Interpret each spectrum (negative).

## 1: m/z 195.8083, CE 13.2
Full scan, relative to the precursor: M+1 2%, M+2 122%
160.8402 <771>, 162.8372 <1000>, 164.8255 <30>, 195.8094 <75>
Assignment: Reads as inorganic or metal-containing ion. Confidence 0.80. RT 822 s.

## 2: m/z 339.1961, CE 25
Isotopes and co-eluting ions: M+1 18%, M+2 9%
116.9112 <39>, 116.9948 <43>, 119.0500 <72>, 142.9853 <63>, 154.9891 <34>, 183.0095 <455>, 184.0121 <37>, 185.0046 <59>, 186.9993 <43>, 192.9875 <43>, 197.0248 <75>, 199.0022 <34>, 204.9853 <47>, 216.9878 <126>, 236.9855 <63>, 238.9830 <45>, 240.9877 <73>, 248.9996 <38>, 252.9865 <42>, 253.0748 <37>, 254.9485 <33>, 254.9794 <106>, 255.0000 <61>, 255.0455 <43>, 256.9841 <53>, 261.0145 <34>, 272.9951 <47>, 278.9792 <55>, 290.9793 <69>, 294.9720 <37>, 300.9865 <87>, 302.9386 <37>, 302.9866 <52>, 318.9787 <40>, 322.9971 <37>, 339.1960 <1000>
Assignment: Ranked ion formulas (unconfirmed): C19H31O3S- (22% of fragment height). RT 824 s.

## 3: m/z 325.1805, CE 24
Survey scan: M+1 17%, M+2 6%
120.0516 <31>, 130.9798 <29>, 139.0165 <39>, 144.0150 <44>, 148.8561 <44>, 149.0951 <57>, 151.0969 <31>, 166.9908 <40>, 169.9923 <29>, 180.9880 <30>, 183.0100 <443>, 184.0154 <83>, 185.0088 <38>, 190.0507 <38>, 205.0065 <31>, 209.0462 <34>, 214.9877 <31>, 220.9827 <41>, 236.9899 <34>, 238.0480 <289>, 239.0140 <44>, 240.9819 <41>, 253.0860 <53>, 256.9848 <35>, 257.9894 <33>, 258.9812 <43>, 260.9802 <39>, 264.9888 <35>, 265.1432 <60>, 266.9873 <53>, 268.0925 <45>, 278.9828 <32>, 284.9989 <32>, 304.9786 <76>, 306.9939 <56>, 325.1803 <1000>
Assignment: Ion formula probably C18H29O3S-. This scan alone may not settle the call. RT 838 s.

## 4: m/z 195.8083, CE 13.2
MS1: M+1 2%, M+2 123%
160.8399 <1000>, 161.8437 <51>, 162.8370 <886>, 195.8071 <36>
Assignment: Reads as inorganic or metal-containing ion. Confidence 0.80. RT 845 s.

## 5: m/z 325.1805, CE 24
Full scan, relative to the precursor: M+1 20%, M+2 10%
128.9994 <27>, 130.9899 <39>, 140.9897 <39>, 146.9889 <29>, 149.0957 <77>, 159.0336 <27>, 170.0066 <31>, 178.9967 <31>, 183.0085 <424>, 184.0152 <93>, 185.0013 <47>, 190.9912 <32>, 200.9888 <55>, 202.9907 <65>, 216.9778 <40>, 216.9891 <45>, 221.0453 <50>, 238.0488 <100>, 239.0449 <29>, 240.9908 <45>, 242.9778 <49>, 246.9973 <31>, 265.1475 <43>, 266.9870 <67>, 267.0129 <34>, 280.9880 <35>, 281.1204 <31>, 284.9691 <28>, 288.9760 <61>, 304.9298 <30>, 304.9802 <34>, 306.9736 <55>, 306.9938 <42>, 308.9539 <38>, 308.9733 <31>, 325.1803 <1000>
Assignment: Ion formula C18H29O3S-; adduct and structure open. This scan alone may not settle the call. RT 861 s.

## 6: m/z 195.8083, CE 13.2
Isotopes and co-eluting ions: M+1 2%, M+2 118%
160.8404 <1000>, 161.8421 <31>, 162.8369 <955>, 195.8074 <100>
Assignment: Reads as inorganic or metal-containing ion. Confidence 0.80. RT 868 s.

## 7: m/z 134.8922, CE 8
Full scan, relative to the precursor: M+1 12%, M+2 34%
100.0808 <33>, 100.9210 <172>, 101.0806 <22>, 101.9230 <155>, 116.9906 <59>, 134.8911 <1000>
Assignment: Reads as inorganic or metal-containing ion. This scan alone may not settle the call. Confidence 0.78. RT 872 s.

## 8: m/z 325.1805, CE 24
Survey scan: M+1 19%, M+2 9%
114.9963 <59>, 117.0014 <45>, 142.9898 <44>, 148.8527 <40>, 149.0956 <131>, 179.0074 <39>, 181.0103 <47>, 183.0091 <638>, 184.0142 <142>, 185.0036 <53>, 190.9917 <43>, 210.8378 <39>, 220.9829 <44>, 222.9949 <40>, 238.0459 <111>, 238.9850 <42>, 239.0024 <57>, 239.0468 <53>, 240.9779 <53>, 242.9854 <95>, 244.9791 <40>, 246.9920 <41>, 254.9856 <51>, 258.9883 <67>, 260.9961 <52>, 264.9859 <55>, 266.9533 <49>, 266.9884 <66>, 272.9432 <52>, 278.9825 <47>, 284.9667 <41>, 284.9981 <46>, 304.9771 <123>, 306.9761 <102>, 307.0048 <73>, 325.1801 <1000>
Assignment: Ion formula probably C18H29O3S-. This scan alone may not settle the call. RT 873 s.

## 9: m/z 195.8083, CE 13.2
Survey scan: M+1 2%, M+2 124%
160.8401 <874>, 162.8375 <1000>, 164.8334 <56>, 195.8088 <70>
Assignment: Reads as inorganic or metal-containing ion. Confidence 0.80. RT 880 s.

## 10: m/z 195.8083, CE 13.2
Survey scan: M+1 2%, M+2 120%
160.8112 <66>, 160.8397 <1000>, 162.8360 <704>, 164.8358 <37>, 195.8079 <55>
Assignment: Reads as inorganic or metal-containing ion. Confidence 0.80. RT 890 s.

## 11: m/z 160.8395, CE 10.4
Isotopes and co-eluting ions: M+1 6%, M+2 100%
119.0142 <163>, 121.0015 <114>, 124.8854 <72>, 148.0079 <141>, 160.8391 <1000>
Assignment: Reads as inorganic or metal-containing ion. This scan alone may not settle the call. Confidence 0.76. RT 890 s.

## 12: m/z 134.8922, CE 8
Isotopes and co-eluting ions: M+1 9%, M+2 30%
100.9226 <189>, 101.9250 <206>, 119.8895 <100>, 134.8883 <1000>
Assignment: Reads as inorganic or metal-containing ion. This scan alone may not settle the call. Confidence 0.78. RT 894 s.

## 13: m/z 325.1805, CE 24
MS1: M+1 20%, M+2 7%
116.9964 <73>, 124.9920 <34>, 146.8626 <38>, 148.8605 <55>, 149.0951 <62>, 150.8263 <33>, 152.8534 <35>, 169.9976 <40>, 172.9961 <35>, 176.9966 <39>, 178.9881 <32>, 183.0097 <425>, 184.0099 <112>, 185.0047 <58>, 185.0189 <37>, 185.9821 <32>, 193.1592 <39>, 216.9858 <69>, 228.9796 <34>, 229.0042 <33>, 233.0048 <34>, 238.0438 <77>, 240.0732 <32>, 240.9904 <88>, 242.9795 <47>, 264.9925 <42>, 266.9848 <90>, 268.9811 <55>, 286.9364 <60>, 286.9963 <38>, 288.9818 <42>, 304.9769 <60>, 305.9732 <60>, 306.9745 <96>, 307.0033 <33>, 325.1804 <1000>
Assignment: Ion formula C18H29O3S-; adduct and structure open. This scan alone may not settle the call. RT 894 s.

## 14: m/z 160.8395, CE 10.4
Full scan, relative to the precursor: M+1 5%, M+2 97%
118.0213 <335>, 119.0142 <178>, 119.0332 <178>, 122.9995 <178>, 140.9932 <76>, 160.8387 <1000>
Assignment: Reads as inorganic or metal-containing ion. This scan alone may not settle the call. Confidence 0.78. RT 902 s.

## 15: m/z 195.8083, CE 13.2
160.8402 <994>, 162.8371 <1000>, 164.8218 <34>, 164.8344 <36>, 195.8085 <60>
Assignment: Reads as inorganic or metal-containing ion. Confidence 0.80. RT 913 s.

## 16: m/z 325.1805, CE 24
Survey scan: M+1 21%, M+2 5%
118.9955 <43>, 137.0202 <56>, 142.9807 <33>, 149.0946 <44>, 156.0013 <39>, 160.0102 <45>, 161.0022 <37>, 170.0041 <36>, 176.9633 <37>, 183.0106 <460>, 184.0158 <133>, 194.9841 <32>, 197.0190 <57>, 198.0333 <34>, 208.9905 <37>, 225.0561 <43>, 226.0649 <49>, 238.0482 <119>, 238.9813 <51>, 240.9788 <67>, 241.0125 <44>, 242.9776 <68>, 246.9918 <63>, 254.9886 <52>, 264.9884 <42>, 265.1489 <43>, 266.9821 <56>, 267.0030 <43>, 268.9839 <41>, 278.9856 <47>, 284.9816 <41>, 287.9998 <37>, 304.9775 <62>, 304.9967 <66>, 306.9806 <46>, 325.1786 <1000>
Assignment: Ranked ion formulas (unconfirmed): C18H29O3S- (17% of fragment height). RT 917 s.

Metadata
Sample origin: Homo sapiens
MS platform: Agilent 6550 QTOF
Material: follicular fluid
Method: RPLC negative mode
Sample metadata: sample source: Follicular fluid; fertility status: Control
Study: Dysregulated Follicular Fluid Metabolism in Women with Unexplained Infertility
